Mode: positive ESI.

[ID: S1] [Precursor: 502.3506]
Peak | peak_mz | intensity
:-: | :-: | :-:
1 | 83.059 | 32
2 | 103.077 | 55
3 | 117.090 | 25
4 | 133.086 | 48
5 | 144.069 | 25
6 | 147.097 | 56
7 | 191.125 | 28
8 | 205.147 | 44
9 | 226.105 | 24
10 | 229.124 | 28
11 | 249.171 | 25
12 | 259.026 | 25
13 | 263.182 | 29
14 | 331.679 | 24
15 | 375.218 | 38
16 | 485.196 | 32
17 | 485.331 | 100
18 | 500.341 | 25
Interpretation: Fragments with one fitting formula: 103.077 C5H11O2+. Elutes at 3.7 min.

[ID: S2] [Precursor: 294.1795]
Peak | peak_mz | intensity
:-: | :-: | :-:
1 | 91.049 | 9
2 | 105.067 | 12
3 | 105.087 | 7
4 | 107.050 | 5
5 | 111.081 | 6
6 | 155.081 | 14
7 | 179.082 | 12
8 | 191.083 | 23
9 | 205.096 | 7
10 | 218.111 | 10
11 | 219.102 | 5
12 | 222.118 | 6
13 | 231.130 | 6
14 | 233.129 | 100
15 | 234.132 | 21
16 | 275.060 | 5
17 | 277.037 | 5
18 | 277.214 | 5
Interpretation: Ranked ion formulas (unconfirmed): C15H24N3O3+ 0.18. Elutes at 4.4 min.

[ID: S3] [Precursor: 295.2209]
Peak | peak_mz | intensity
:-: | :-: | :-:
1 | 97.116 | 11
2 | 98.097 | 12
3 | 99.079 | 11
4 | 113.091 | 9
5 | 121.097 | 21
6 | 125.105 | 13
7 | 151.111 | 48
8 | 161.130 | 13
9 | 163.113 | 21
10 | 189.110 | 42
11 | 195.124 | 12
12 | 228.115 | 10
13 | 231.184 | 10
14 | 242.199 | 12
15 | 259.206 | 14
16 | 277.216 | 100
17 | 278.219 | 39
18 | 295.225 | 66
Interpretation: Fragments with one fitting formula: 98.097 C6H12N+. Elutes at 4.2 min.

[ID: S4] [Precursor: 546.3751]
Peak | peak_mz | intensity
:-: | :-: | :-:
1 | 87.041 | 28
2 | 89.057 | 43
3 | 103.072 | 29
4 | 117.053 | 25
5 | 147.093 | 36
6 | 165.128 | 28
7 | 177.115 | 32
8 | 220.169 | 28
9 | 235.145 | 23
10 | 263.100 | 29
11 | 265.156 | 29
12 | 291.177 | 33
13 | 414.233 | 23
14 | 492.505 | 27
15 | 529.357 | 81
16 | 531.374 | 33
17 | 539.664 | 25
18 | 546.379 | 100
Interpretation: Fragments with one fitting formula: 117.053 C5H9O3+. Elutes at 3.7 min.

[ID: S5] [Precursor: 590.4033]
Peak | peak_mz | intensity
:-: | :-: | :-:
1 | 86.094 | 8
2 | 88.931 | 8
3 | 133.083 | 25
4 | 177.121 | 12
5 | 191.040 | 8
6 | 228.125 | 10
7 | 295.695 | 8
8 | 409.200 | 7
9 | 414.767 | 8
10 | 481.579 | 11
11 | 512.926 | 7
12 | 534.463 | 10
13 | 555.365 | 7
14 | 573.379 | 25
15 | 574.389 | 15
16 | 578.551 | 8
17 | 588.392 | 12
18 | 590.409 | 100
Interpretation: Losses from the precursor: NH3 to 573.379, H2O + NH3 to 555.365. Elutes at 3.7 min.

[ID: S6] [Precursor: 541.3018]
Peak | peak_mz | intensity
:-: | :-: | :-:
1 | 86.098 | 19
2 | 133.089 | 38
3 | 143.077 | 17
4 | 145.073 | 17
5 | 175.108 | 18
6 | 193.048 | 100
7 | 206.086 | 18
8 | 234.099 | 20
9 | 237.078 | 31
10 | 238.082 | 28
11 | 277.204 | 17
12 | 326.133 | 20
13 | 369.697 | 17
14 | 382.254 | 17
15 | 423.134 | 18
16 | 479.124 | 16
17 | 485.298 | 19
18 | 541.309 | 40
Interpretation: Fragments with one fitting formula: 86.098 C5H12N+. Elutes at 4.0 min.

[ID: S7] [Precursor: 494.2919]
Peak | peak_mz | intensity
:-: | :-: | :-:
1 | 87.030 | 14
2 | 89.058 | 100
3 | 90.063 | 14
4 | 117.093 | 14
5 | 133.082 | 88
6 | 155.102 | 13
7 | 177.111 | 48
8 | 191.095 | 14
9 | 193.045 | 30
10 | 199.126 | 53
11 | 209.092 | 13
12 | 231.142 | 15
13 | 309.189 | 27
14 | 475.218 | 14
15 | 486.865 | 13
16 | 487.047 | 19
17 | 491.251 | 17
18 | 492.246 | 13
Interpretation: Fragments with one fitting formula: 89.058 C4H9O2+. Elutes at 3.4 min.

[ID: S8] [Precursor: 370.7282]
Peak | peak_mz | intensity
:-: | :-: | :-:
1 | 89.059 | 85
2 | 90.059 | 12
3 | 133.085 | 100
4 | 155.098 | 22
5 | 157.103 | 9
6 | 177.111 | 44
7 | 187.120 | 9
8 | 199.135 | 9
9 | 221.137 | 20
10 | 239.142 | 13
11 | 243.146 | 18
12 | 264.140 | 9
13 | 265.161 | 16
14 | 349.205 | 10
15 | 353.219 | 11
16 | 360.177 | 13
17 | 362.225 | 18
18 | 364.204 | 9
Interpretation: Fragments with one fitting formula: 89.059 C4H9O2+. Elutes at 3.2 min.

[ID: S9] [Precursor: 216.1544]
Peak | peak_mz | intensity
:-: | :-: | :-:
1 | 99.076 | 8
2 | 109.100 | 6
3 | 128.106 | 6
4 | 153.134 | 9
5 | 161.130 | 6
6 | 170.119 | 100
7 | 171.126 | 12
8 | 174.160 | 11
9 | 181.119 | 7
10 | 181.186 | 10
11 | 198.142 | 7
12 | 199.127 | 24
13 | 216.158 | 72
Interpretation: Losses from the precursor: NH3 to 199.127. Elutes at 3.9 min.

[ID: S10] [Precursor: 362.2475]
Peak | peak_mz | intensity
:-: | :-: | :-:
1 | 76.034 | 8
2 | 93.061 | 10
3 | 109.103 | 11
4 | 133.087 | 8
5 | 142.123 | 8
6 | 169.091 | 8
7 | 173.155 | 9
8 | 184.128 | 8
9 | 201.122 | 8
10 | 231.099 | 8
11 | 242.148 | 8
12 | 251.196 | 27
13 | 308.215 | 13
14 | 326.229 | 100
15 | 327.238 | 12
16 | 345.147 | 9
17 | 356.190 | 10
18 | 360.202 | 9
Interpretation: Losses from the precursor: 3 H2O to 308.215. Fragments with one fitting formula: 173.155 C10H21O2+, 109.103 C8H13+. Elutes at 3.2 min.

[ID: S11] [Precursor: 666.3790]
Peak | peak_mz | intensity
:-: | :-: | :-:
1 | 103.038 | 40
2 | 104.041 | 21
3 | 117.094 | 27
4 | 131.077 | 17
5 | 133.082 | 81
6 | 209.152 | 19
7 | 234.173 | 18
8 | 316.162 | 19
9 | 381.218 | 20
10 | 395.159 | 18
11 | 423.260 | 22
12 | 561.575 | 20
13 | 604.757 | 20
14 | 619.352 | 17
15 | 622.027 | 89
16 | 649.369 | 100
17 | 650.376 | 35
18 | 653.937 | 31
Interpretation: Fragments with one fitting formula: 103.038 C4H7O3+. Elutes at 3.1 min.

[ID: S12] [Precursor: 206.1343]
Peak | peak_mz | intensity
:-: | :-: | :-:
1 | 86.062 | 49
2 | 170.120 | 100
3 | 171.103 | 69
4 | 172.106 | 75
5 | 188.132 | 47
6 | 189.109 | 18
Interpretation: Losses from the precursor: NH3 to 189.109. Fragments with one fitting formula: 86.062 C4H8NO+. Elutes at 3.2 min.

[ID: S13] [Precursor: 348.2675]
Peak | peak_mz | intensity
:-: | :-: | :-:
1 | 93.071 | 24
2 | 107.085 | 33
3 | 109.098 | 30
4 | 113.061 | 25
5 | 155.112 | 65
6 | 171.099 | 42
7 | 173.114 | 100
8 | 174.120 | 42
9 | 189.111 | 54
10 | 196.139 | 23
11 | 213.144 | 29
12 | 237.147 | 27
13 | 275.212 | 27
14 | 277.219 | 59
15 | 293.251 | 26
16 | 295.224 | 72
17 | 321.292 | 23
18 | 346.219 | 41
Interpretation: Fragments with one fitting formula: 113.061 C6H9O2+, 93.071 C7H9+. Elutes at 4.2 min.

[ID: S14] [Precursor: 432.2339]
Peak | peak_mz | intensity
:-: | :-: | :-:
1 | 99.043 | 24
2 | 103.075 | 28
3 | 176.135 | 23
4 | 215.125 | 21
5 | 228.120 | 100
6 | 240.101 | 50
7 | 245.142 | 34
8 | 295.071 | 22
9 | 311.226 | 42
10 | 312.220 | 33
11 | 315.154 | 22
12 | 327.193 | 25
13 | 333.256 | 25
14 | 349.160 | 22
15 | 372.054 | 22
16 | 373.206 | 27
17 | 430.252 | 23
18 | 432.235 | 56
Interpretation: Not annotated. Elutes at 3.9 min.

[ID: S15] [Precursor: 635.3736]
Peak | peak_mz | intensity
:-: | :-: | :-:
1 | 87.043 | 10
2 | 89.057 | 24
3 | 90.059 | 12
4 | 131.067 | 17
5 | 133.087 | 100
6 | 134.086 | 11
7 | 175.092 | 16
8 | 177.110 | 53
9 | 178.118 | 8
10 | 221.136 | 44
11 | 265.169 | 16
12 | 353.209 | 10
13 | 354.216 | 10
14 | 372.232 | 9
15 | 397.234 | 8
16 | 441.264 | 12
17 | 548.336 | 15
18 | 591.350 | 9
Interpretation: Fragments with one fitting formula: 87.043 C4H7O2+. Elutes at 3.0 min.

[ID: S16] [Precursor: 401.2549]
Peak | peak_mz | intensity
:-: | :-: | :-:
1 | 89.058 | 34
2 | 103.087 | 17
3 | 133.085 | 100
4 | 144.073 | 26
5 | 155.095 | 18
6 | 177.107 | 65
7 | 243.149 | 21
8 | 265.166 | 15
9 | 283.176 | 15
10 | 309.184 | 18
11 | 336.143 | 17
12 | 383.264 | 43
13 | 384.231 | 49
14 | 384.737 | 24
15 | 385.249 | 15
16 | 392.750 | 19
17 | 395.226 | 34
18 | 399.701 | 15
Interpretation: Losses from the precursor: NH3 to 384.231. Fragments with one fitting formula: 103.087 C4H11N2O+, 89.058 C4H9O2+. Elutes at 3.2 min.

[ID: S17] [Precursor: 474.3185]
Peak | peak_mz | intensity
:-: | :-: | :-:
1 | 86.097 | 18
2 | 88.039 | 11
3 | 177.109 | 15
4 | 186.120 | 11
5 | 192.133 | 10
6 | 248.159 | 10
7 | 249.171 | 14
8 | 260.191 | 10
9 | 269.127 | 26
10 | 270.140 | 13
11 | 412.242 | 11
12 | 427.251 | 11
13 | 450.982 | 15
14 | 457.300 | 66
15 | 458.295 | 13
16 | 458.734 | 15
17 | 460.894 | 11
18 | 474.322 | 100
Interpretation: Fragments with one fitting formula: 88.039 C3H6NO2+, 86.097 C5H12N+. Elutes at 3.2 min.

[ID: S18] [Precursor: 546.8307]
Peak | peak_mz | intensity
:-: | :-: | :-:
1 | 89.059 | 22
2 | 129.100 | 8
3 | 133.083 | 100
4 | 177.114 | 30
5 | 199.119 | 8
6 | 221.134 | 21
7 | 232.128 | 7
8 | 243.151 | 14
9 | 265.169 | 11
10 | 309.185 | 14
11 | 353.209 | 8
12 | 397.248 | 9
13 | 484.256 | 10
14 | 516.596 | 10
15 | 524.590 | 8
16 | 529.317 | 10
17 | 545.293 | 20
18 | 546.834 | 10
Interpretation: Fragments with one fitting formula: 89.059 C4H9O2+. Elutes at 3.5 min.

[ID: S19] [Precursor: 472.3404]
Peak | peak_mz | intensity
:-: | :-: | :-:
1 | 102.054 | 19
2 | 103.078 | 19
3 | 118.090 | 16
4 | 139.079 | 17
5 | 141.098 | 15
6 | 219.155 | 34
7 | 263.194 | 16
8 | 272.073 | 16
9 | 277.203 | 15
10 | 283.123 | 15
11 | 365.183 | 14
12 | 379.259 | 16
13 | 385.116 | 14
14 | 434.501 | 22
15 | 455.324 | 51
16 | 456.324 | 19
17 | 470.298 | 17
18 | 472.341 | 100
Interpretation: Fragments with one fitting formula: 102.054 C4H8NO2+. Elutes at 3.8 min.

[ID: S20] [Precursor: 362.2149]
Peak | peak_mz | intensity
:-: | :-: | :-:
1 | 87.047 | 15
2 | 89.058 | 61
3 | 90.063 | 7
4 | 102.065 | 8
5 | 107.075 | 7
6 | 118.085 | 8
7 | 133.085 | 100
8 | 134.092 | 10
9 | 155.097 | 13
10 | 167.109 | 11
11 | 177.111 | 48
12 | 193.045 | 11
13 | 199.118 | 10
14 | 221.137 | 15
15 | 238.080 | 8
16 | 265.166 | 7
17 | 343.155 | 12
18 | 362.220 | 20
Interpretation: Fragments with one fitting formula: 118.085 C5H12NO2+, 89.058 C4H9O2+. Elutes at 3.1 min.

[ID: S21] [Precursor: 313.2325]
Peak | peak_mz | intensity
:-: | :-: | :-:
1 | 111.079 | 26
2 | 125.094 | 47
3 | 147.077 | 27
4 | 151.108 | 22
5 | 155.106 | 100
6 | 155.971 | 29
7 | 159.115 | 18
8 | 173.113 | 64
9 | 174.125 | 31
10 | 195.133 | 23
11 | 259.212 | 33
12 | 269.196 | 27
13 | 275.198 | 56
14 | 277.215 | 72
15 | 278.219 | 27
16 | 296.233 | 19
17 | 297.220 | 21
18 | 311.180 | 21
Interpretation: Unknown. Elutes at 4.2 min.

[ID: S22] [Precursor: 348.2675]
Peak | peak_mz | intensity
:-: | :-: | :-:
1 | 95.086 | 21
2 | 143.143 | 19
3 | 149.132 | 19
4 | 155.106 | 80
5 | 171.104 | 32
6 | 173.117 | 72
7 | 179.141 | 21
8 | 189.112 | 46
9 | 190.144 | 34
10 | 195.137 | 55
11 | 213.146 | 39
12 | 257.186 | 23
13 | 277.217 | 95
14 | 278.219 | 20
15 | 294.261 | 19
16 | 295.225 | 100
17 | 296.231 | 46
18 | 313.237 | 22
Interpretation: Fragments with one fitting formula: 95.086 C7H11+. Elutes at 4.2 min.

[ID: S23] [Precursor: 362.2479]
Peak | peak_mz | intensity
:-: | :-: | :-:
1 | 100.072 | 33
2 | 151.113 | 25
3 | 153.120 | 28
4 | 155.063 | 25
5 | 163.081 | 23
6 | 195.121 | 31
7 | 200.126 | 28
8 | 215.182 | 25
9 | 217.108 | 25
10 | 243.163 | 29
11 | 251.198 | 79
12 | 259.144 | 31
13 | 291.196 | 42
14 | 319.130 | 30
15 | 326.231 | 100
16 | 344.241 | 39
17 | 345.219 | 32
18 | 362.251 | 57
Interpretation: Losses from the precursor: NH3 to 345.219. Fragments with one fitting formula: 151.113 C10H15O+. Elutes at 3.3 min.

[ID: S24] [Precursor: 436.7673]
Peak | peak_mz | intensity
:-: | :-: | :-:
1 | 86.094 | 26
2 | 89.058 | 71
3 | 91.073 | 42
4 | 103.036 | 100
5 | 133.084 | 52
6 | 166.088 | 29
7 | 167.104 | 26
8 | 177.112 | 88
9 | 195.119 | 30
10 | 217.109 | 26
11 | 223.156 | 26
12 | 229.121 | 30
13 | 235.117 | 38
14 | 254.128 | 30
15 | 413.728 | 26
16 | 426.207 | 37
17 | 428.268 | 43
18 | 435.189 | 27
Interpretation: Fragments with one fitting formula: 89.058 C4H9O2+, 86.094 C5H12N+. Elutes at 3.3 min.

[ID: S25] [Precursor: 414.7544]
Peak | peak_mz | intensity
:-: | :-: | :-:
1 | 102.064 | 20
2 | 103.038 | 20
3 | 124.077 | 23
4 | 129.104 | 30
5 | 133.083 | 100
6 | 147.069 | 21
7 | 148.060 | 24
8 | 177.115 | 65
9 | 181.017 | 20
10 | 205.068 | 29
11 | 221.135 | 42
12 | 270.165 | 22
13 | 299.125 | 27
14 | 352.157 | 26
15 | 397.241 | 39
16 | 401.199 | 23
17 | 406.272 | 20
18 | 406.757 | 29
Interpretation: Fragments with one fitting formula: 103.038 C4H7O3+, 102.064 C3H8N3O+. Elutes at 3.3 min.

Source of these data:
Organism or sample type: Homo sapiens
MS platform: maXis
Study design: Skin swab extracts from human subjects, including lesions, were analysed by LC-MS/MS for untargeted metabolomics. Swabs were arranged on two plates, with blanks, pooled QCs, saline and lotion controls.
Preparation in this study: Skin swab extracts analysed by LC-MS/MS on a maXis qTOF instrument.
This injection: material: skin swab extract
Data set: skin swabs
